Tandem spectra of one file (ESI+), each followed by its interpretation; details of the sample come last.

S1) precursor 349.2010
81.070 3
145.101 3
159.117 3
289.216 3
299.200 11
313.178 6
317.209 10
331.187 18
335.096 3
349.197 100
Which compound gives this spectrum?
By mass alone: 159.117 C12H15+, 145.101 C11H13+, 81.070 C6H9+. The spectrum may be mixed. Retention time: 10.7 min. Energy setting: 32.

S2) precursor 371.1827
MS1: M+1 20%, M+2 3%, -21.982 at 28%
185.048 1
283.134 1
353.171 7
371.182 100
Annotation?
Assigned ions: 353.171 C20H26NaO4+, 283.134 C18H19O3+. Ion formula probably C20H28NaO5+. Confidence 0.82. Retention time: 10.7 min. Energy setting: 32.

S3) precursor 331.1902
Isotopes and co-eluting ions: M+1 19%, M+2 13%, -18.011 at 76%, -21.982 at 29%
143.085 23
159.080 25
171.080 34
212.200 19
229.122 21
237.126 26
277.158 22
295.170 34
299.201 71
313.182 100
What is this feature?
Precursor loses 2 H2O to 295.170, 3 H2O to 277.158. By mass alone: 143.085 C11H11+. Retention time: 10.7 min. Energy setting: 32.

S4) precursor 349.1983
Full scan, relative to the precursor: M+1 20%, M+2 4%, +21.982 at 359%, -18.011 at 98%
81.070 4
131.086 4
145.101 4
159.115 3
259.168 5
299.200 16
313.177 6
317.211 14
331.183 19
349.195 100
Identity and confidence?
Precursor loses 2 H2O to 313.177. By mass alone: 145.101 C11H13+, 131.086 C10H11+, 81.070 C6H9+. Retention time: 10.7 min. Energy setting: 32.

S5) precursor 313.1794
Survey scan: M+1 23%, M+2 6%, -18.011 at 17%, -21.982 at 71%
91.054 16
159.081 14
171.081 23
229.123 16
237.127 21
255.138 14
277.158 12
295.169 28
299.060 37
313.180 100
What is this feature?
Precursor loses H2O to 295.169, 2 H2O to 277.158. By mass alone: 91.054 C7H7+. Possible markers: 91.054 (benzyl or tropylium). Retention time: 10.7 min. Energy setting: 32.

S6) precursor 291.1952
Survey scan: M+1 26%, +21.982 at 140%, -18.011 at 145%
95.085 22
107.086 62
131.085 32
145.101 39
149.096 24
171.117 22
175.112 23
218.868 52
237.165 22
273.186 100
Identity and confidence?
By mass alone: 171.117 C13H15+, 149.096 C10H13O+, 145.101 C11H13+, 131.085 C10H11+, 107.086 C8H11+, 95.085 C7H11+. Retention time: 10.7 min. Energy setting: 32.

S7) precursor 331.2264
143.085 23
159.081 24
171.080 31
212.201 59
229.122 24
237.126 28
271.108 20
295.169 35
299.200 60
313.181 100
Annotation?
Ion formula C21H31O3+; adduct and structure open. A better scan would help confirm this. Confidence 0.98. The spectrum may be mixed. Retention time: 10.7 min. Energy setting: 32.

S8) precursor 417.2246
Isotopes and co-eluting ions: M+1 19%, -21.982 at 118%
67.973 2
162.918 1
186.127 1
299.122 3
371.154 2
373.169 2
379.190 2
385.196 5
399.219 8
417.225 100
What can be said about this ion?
Ion formula C22H34NaO6+; adduct and structure open. A better scan would help confirm this. Retention time: 10.7 min. Energy setting: 32.

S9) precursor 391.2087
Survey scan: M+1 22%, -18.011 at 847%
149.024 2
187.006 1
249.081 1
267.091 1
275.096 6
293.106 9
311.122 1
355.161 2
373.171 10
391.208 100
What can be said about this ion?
Ion formula probably C20H32NaO6+. A better scan would help confirm this. Retention time: 10.7 min. Energy setting: 32.

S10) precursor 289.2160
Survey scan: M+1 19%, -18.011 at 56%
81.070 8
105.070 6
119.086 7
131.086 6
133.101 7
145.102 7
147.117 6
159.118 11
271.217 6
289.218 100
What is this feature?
By mass alone: 147.117 C11H15+, 145.102 C11H13+, 133.101 C10H13+, 131.086 C10H11+, 119.086 C9H11+, 105.070 C8H9+, 81.070 C6H9+. Retention time: 10.7 min. Energy setting: 32.

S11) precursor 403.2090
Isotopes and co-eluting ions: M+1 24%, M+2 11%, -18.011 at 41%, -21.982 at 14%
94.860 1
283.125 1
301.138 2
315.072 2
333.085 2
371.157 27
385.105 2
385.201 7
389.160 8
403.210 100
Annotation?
Ion formula probably C21H32NaO6+. A better scan would help confirm this. Retention time: 10.8 min. Energy setting: 32.

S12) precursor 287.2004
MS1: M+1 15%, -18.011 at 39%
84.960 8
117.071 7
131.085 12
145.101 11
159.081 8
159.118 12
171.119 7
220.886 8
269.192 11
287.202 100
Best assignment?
Ion formula C19H27O2+; adduct and structure open. A better scan would help confirm this. Confidence 0.97. Retention time: 10.8 min. Energy setting: 32.

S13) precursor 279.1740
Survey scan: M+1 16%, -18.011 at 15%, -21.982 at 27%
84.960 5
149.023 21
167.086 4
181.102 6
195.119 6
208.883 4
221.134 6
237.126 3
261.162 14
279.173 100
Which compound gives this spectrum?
Ion formula C20H23O+; adduct and structure open. A better scan would help confirm this. Retention time: 10.8 min. Energy setting: 32.

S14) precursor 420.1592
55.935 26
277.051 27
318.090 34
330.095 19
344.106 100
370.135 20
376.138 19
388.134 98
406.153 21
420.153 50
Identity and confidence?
Reads as iron adduct ion (FeC18H35NO4Cl+). Confidence 0.80. The spectrum may be mixed. Retention time: 10.8 min. Energy setting: 32.

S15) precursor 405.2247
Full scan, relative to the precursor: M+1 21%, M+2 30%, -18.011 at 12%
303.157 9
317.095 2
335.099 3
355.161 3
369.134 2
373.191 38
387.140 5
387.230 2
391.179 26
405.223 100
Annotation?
Ion formula probably C21H34NaO6+. A better scan would help confirm this. Retention time: 10.8 min. Energy setting: 32.

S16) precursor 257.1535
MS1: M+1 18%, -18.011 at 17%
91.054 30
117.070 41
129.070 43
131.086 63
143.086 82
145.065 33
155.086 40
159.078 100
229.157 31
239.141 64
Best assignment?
By mass alone: 155.086 C12H11+, 143.086 C11H11+, 131.086 C10H11+, 129.070 C10H9+, 117.070 C9H9+, 91.054 C7H7+. Possible markers: 91.054 (benzyl or tropylium). Retention time: 10.8 min. Energy setting: 32.

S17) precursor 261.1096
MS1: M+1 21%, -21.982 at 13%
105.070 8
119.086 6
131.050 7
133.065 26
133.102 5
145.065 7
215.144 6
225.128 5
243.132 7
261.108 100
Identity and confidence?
Formula candidates: C13H18NaO4+ (67% of fragment height). By mass alone: 133.102 C10H13+, 119.086 C9H11+, 105.070 C8H9+. Retention time: 10.8 min. Energy setting: 32.

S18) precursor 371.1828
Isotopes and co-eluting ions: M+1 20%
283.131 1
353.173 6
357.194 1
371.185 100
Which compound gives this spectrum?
Fragments: 353.173 C20H26NaO4+, 283.131 C16H20NaO3+. C20H28NaO5+; most likely C20H28O5 as [M+Na]+. No structure assigned. Confidence 0.85. Retention time: 10.8 min. Energy setting: 32.
Chance of each structure for C20H28O5 [M+Na]+: 0.16 Isocohumulone, CC(C)=CCC(=O)C1(O)C(O)=C(C(=O)C(C)C)C(=O)C1CC=C(C)C; 0.03 Elisapterosin A, CC1CC2C3C(C)(C)OC4(O)C(=O)C5(O)C(C)CCC1C25C(=O)C34C; 0.81 something else

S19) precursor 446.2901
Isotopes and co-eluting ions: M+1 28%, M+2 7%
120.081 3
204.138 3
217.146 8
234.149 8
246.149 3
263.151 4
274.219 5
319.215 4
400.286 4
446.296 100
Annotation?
By mass alone: 120.081 C8H10N+. Possible markers: 120.081 (phenylalanine immonium). Retention time: 10.8 min. Energy setting: 32.

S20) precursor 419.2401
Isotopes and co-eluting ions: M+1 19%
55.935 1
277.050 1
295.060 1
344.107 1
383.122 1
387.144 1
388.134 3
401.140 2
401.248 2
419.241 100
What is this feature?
Ion formula C22H36NaO6+; adduct and structure open. A better scan would help confirm this. Retention time: 10.8 min. Energy setting: 32.

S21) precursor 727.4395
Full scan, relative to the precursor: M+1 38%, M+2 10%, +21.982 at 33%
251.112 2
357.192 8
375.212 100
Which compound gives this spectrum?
Ion formula probably C40H64NaO10+. A better scan would help confirm this. Confidence 0.88. Retention time: 10.8 min. Energy setting: 32.

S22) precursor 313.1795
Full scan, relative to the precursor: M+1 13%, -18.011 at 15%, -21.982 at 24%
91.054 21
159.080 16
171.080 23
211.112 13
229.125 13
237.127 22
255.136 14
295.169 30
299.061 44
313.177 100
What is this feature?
Precursor loses H2O to 295.169. By mass alone: 91.054 C7H7+. Possible markers: 91.054 (benzyl or tropylium). Retention time: 10.8 min. Energy setting: 32.

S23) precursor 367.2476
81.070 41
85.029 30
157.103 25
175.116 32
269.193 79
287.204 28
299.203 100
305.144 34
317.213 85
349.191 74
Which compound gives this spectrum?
Peaks explained: 85.029 C4H5O2+, 81.070 C6H9+. Ion formula probably C21H35O5+. The spectrum may be mixed. Retention time: 10.8 min. Energy setting: 32.

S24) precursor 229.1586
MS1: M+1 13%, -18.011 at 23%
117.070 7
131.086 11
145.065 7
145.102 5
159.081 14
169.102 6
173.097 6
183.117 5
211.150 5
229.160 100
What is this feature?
Precursor loses C2H6O to 183.117, C4H8 to 173.097. By mass alone: 169.102 C13H13+, 145.102 C11H13+, 131.086 C10H11+, 117.070 C9H9+. Retention time: 10.8 min. Energy setting: 32.

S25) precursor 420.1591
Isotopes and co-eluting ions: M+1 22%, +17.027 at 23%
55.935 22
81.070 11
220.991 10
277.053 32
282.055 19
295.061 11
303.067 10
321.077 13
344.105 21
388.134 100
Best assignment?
Reads as iron adduct ion (FeC18H35NO4Cl+). Confidence 0.80. Retention time: 10.8 min. Energy setting: 32.

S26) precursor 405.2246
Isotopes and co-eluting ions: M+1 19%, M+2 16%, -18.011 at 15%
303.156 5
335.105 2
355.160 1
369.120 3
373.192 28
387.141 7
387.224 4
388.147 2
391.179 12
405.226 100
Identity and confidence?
Ion formula probably C21H34NaO6+. A better scan would help confirm this. Retention time: 10.8 min. Energy setting: 32.

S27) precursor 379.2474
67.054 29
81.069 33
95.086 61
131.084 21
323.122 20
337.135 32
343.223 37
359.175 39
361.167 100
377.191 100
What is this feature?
Ion formula C22H35O5+; adduct and structure open. A better scan would help confirm this. The spectrum may be mixed. Retention time: 10.8 min. Energy setting: 32.

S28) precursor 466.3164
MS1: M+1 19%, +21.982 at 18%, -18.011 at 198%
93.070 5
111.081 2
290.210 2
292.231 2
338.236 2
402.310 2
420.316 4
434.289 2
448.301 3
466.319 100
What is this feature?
Ion formula probably C26H44NO6+. A better scan would help confirm this. Retention time: 10.9 min. Energy setting: 32.

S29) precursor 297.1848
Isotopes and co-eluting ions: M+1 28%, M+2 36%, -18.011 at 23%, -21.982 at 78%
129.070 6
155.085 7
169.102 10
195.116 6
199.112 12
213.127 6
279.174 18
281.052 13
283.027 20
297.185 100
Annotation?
Fragments: 279.174 C20H23O+, 199.112 C14H15O+. Ion formula C20H25O2+; adduct and structure open. Confidence 1.00. Retention time: 10.9 min. Energy setting: 32.

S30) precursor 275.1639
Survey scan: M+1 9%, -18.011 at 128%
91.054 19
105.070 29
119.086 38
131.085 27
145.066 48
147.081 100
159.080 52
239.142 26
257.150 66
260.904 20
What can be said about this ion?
Precursor loses 2 H2O to 239.142. By mass alone: 131.085 C10H11+, 119.086 C9H11+, 105.070 C8H9+, 91.054 C7H7+. Possible markers: 91.054 (benzyl or tropylium). Retention time: 10.9 min. Energy setting: 32.

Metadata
Species: Homo sapiens
MS platform: Thermo Q Exactive HF-X Orbitrap
Material: seminal plasma
Birth outcome: Not-live birth
Clinical group: normal semen quality
This injection: seminal quality: NSQ
Title: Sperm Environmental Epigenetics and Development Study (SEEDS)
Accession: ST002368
